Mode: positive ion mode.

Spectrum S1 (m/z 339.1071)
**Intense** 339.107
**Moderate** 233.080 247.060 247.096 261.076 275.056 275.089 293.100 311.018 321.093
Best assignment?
Ion C16H19O8+, likely [M+H]+ of C16H18O8; structure open. Eluted at 2.4 min.

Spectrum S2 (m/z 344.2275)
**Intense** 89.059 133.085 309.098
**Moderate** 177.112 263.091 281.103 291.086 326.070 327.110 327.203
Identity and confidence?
Likely heptaethylene glycol, OCCOCCOCCOCCOCCOCCOCCO or a close isomer (C14H30O8, [M+NH4]+). Eluted at 2.7 min.
Possible structures for C14H30O8 [M+NH4]+ (probability): 14% heptaethylene glycol, OCCOCCOCCOCCOCCOCCOCCO | 86% something else
Peak formulas, by exact mass: 89.059 C4H9O2+ | 133.085 C6H13O3+ | 177.112 C8H17O4+

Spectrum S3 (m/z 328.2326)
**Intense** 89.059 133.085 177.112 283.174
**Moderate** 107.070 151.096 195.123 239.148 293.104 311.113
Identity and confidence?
Ion C14H34NO7+, likely [M+NH4]+ of C14H30O7; structure open. Class: Organooxygen compounds. Eluted at 2.6 min.
Possible structures for C14H30O7 [M+NH4]+ (probability): 60% CCOCCOCCOCCOCCOCCOCCO | 40% something else
Peak formulas, by exact mass: 89.059 C4H9O2+ | 107.070 C4H11O3+ | 133.085 C6H13O3+ | 151.096 C6H15O4+ | 177.112 C8H17O4+ | 195.123 C8H19O5+ | 239.148 C10H23O6+ | 283.174 C12H27O7+

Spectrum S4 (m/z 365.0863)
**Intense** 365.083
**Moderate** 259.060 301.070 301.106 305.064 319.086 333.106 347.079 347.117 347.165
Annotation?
Best ion formula, uncertain: C17H17O9+. Eluted at 2.6 min.

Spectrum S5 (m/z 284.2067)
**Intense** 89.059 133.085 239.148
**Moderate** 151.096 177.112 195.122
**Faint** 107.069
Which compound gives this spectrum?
[M+NH4]+ of C12H26O6; best candidate, uncertain: 3,6,9,12,15-Pentaoxaheptadecan-1-ol, CCOCCOCCOCCOCCOCCO. Class: Organooxygen compounds. Eluted at 2.2 min.
Possible structures for C12H26O6 [M+NH4]+ (probability): 54% 3,6,9,12,15-Pentaoxaheptadecan-1-ol, CCOCCOCCOCCOCCOCCO | 46% something else
Peak formulas, by exact mass: 89.059 C4H9O2+ | 133.085 C6H13O3+ | 151.096 C6H15O4+ | 195.122 C8H19O5+ | 239.148 C10H23O6+

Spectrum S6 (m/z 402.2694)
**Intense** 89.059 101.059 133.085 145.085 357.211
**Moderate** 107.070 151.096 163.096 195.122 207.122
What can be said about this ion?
Ion C17H40NO9+, likely [M+NH4]+ of C17H36O9; structure open. Eluted at 2.7 min.
Peak formulas, by exact mass: 89.059 C4H9O2+ | 101.059 C5H9O2+ | 107.070 C4H11O3+ | 133.085 C6H13O3+ | 145.085 C7H13O3+ | 151.096 C6H15O4+ | 163.096 C7H15O4+ | 195.122 C8H19O5+ | 207.122 C9H19O5+ | 357.211 C15H33O9+

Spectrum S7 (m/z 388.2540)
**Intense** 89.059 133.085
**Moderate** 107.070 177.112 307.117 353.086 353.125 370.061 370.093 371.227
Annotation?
Likely Octaethylene glycol, OCCOCCOCCOCCOCCOCCOCCOCCO (C16H34O9, [M+NH4]+). Class: Organooxygen compounds. Eluted at 3.0 min.
Possible structures for C16H34O9 [M+NH4]+ (probability): 88% Octaethylene glycol, OCCOCCOCCOCCOCCOCCOCCOCCO | 12% something else
Peak formulas, by exact mass: 89.059 C4H9O2+ (piece *CCOCCO) | 107.070 C4H11O3+ (piece *OCCOCCO) | 133.085 C6H13O3+ (piece *CCOCCOCCO) | 177.112 C8H17O4+ (piece *CCOCCOCCOCCO) | 371.227 C16H35O9+

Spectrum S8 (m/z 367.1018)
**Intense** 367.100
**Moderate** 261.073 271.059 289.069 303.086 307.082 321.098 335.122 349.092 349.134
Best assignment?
Best ion formula, uncertain: C17H19O9+. Eluted at 2.7 min.

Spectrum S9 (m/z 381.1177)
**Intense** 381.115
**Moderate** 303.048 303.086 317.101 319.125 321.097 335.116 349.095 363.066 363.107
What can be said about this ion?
Precursor loses H2O to 363.107, C2H4O2 to 321.097, CH2O2 + H2O to 317.101. Eluted at 3.3 min.

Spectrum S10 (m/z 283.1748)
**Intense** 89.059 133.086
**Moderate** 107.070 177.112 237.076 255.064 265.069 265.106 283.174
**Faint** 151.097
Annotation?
Likely Hexaethylene glycol, OCCOCCOCCOCCOCCOCCO (C12H26O7, [M+H]+). Class: Organooxygen compounds. Eluted at 2.6 min.
Possible structures for C12H26O7 [M+H]+ (probability): 80% Hexaethylene glycol, OCCOCCOCCOCCOCCOCCO | 20% something else
Peak formulas, by exact mass: 89.059 C4H9O2+ (piece *CCOCCO) | 107.070 C4H11O3+ (piece *OCCOCCO) | 133.086 C6H13O3+ (piece *CCOCCOCCO) | 151.097 C6H15O4+ (piece *OCCOCCOCCO) | 177.112 C8H17O4+ (piece *CCOCCOCCOCCO) | 283.174 C12H27O7+ (precursor)

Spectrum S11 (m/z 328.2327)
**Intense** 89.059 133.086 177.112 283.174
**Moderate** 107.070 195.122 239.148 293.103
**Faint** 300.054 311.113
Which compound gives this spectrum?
Ion C14H34NO7+, likely [M+NH4]+ of C14H30O7; structure open. Eluted at 2.6 min.
Possible structures for C14H30O7 [M+NH4]+ (probability): 60% CCOCCOCCOCCOCCOCCOCCO | 40% something else
Peak formulas, by exact mass: 89.059 C4H9O2+ | 107.070 C4H11O3+ | 133.086 C6H13O3+ | 177.112 C8H17O4+ | 195.122 C8H19O5+ | 239.148 C10H23O6+ | 283.174 C12H27O7+

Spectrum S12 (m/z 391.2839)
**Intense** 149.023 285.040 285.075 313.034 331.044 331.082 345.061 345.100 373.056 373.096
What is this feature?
Best ion formula, uncertain: C24H39O4+. Eluted at 2.7 min.

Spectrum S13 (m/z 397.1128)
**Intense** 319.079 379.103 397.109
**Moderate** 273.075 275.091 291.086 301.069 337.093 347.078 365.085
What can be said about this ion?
Best ion formula, uncertain: C18H21O10+. Eluted at 3.1 min.

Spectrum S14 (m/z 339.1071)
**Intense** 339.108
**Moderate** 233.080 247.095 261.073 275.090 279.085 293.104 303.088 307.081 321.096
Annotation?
Precursor loses H2O to 321.096, CH4O to 307.081, C2H4O2 to 279.085, CH2O2 + H2O to 275.090. Eluted at 2.9 min.

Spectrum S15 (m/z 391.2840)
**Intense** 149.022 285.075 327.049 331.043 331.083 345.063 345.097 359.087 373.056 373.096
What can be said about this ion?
Best ion formula, uncertain: C24H39O4+. Eluted at 2.7 min.

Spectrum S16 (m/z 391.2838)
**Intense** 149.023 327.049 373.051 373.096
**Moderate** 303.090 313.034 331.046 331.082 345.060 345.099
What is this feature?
Best ion formula, uncertain: C24H39O4+. Eluted at 2.4 min.

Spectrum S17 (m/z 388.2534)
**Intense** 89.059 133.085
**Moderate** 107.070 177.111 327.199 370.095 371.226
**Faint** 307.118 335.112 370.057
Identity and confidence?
Likely Octaethylene glycol, OCCOCCOCCOCCOCCOCCOCCOCCO (C16H34O9, [M+NH4]+). Class: Organooxygen compounds. Eluted at 3.1 min.
Possible structures for C16H34O9 [M+NH4]+ (probability): 88% Octaethylene glycol, OCCOCCOCCOCCOCCOCCOCCOCCO | 12% something else
Peak formulas, by exact mass: 89.059 C4H9O2+ (piece *CCOCCO) | 107.070 C4H11O3+ (piece *OCCOCCO) | 133.085 C6H13O3+ (piece *CCOCCOCCO) | 177.111 C8H17O4+ (piece *CCOCCOCCOCCO) | 327.199 C14H31O8+ (piece *OCCOCCOCCOCCOCCOCCOCCO) | 371.226 C16H35O9+

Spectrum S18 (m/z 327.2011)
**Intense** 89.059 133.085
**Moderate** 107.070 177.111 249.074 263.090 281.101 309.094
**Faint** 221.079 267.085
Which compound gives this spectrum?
Tentatively heptaethylene glycol, OCCOCCOCCOCCOCCOCCOCCO or a related isomer (C14H30O8, [M+H]+). Eluted at 2.8 min.
Possible structures for C14H30O8 [M+H]+ (probability): 13% heptaethylene glycol, OCCOCCOCCOCCOCCOCCOCCO | 87% something else
Peak formulas, by exact mass: 89.059 C4H9O2+ | 107.070 C4H11O3+ | 133.085 C6H13O3+ | 177.111 C8H17O4+

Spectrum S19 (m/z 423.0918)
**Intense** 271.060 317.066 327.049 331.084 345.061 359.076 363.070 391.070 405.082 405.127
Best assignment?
Best ion formula, uncertain: C19H19O11+. Eluted at 2.3 min.

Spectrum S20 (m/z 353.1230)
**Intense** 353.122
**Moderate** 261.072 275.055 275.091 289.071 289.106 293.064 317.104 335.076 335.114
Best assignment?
Ion C17H21O8+, likely [M+H]+ of C17H20O8; structure open. Eluted at 2.9 min.

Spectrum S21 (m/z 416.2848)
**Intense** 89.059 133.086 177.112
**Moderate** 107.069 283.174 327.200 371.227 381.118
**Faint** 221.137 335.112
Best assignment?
Ion C18H42NO9+, likely [M+NH4]+ of C18H38O9; structure open. Eluted at 3.1 min.
Possible structures for C18H38O9 [M+NH4]+ (probability): 41% 3,6,9,12,15,18,21,24-octaoxahexacosan-1-ol, CCOCCOCCOCCOCCOCCOCCOCCOCCO | 59% something else
Peak formulas, by exact mass: 89.059 C4H9O2+ | 107.069 C4H11O3+ | 133.086 C6H13O3+ | 177.112 C8H17O4+ | 221.137 C10H21O5+ | 283.174 C12H27O7+ | 327.200 C14H31O8+

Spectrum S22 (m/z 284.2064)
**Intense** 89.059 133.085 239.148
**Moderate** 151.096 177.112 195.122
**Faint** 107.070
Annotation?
[M+NH4]+ of C12H26O6; best candidate, uncertain: 3,6,9,12,15-Pentaoxaheptadecan-1-ol, CCOCCOCCOCCOCCOCCO. Class: Organooxygen compounds. Eluted at 2.3 min.
Possible structures for C12H26O6 [M+NH4]+ (probability): 55% 3,6,9,12,15-Pentaoxaheptadecan-1-ol, CCOCCOCCOCCOCCOCCO | 45% something else
Peak formulas, by exact mass: 89.059 C4H9O2+ | 133.085 C6H13O3+ | 151.096 C6H15O4+ | 195.122 C8H19O5+ | 239.148 C10H23O6+

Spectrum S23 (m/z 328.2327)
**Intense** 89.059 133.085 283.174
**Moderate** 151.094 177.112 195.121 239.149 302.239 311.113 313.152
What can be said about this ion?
Ion C14H34NO7+, likely [M+NH4]+ of C14H30O7; structure open. Class: Organooxygen compounds. Eluted at 2.4 min.
Possible structures for C14H30O7 [M+NH4]+ (probability): 59% CCOCCOCCOCCOCCOCCOCCO | 41% something else
Peak formulas, by exact mass: 89.059 C4H9O2+ | 133.085 C6H13O3+ | 177.112 C8H17O4+ | 195.121 C8H19O5+ | 239.149 C10H23O6+ | 283.174 C12H27O7+

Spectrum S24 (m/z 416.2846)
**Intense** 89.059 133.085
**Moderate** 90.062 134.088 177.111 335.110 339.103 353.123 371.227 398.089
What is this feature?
Ion C18H42NO9+, likely [M+NH4]+ of C18H38O9; structure open. Class: Organooxygen compounds. A better scan would help confirm this. Eluted at 3.3 min.
Possible structures for C18H38O9 [M+NH4]+ (probability): 35% 3,6,9,12,15,18,21,24-octaoxahexacosan-1-ol, CCOCCOCCOCCOCCOCCOCCOCCOCCO | 4% OCCOCCOCCOCCCCOCCOCCOCCOCCO | 61% something else
Peak formulas, by exact mass: 89.059 C4H9O2+ | 133.085 C6H13O3+ | 177.111 C8H17O4+

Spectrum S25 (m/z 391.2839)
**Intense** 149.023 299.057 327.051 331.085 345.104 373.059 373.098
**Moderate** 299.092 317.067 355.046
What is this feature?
Best ion formula, uncertain: C24H39O4+. Eluted at 2.2 min.

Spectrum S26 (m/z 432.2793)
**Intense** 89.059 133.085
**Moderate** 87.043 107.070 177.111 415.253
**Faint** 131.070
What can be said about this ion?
Likely Nonaethylene glycol, OCCOCCOCCOCCOCCOCCOCCOCCOCCO (C18H38O10, [M+NH4]+). Class: Organooxygen compounds. Eluted at 3.3 min.
Possible structures for C18H38O10 [M+NH4]+ (probability): 88% Nonaethylene glycol, OCCOCCOCCOCCOCCOCCOCCOCCOCCO | 12% something else
Peak formulas, by exact mass: 87.043 C4H7O2+ | 89.059 C4H9O2+ (piece *CCOCCO) | 107.070 C4H11O3+ (piece *OCCOCCO) | 133.085 C6H13O3+ (piece *CCOCCOCCO) | 177.111 C8H17O4+ (piece *CCOCCOCCOCCO) | 415.253 C18H39O10+

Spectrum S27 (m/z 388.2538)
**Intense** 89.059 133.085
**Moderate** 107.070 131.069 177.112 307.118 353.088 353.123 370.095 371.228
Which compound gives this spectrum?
Likely Octaethylene glycol, OCCOCCOCCOCCOCCOCCOCCOCCO (C16H34O9, [M+NH4]+). Class: Organooxygen compounds. Eluted at 3.0 min.
Possible structures for C16H34O9 [M+NH4]+ (probability): 89% Octaethylene glycol, OCCOCCOCCOCCOCCOCCOCCOCCO | 11% something else
Peak formulas, by exact mass: 89.059 C4H9O2+ (piece *CCOCCO) | 107.070 C4H11O3+ (piece *OCCOCCO) | 131.069 C6H11O3+ | 133.085 C6H13O3+ (piece *CCOCCOCCO) | 177.112 C8H17O4+ (piece *CCOCCOCCOCCO)

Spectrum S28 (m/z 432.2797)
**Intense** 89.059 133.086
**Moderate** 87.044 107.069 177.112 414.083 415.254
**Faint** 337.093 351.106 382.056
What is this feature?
Likely Nonaethylene glycol, OCCOCCOCCOCCOCCOCCOCCOCCOCCO (C18H38O10, [M+NH4]+). Eluted at 3.2 min.
Possible structures for C18H38O10 [M+NH4]+ (probability): 85% Nonaethylene glycol, OCCOCCOCCOCCOCCOCCOCCOCCOCCO | 15% something else
Peak formulas, by exact mass: 87.044 C4H7O2+ | 89.059 C4H9O2+ (piece *CCOCCO) | 107.069 C4H11O3+ (piece *OCCOCCO) | 133.086 C6H13O3+ (piece *CCOCCOCCO) | 177.112 C8H17O4+ (piece *CCOCCOCCOCCO)

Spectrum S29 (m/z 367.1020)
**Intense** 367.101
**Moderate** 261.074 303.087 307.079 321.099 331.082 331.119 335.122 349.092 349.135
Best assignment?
Best ion formula, uncertain: C17H19O9+. Eluted at 2.4 min.

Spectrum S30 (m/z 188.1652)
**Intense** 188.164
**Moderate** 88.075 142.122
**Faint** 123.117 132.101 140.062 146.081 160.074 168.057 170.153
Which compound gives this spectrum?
Precursor loses C2H6O to 142.122, C4H8 to 132.101. Low-mass fragments fit 142.122 C8H16NO+, 132.101 C6H14NO2+, 88.075 C4H10NO+. Eluted at 2.9 min.

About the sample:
Mass spectrometer: Q Exactive
Study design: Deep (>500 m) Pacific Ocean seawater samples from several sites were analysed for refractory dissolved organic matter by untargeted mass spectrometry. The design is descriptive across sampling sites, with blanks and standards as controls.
Run type: blank
Title: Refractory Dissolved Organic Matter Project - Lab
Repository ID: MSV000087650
